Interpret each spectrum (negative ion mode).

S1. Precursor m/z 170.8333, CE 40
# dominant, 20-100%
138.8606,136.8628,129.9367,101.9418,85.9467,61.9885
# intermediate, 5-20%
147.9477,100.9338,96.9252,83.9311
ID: Likely inorganic or metal-containing ion. The spectrum may be mixed. tR 225 s.

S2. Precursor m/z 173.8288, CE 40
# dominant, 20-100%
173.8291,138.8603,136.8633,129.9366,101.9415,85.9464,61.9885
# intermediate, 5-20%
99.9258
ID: Likely inorganic or metal-containing ion. The spectrum may be mixed. tR 216 s.

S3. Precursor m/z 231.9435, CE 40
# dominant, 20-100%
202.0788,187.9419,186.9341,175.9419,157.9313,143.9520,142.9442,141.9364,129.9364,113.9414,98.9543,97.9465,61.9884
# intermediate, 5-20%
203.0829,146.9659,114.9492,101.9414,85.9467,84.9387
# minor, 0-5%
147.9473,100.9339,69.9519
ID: Likely inorganic or metal-containing ion. The spectrum may be mixed. tR 228 s.

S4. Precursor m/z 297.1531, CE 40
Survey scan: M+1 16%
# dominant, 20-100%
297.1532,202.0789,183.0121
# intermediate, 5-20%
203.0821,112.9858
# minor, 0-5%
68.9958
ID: C16H25O3S-; most likely C16H26O3S as [M-H]-. No structure assigned. Much of the strong signal is not assigned to this ion. tR 218 s.

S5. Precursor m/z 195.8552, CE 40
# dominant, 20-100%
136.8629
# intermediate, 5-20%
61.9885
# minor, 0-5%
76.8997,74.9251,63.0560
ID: Likely inorganic or metal-containing ion. The spectrum may be mixed. tR 223 s.

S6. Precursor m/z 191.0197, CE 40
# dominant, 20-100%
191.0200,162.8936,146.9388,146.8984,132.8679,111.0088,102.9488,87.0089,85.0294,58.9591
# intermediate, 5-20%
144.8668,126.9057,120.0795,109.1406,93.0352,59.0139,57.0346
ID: Best ion formula, uncertain: C6H7O7-. The call may need more than this one scan. The spectrum may be mixed. tR 221 s.

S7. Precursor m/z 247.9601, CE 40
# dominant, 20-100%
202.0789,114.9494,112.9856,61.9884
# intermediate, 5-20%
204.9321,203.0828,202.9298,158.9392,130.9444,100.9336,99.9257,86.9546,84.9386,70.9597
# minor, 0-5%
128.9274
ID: Likely inorganic or metal-containing ion. tR 216 s.

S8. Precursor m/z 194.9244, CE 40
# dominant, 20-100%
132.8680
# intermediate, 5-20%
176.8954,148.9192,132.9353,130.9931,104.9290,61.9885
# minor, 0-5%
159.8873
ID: Likely inorganic or metal-containing ion. The spectrum may be mixed. tR 222 s.

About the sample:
Mass spectrometer: Thermo Orbitrap Exploris 240
Run type: pooled QC
Sample: tissue factor: Pooled Sample; treatment factor: No Treatment; chromatography: HILIC; Acquity BEH (50 mm length × 2.1 mm i.d. 1.7 µm particle size); material: Plant
Data set: Untargeted analysis of Gastrolobium bilobum
Accession: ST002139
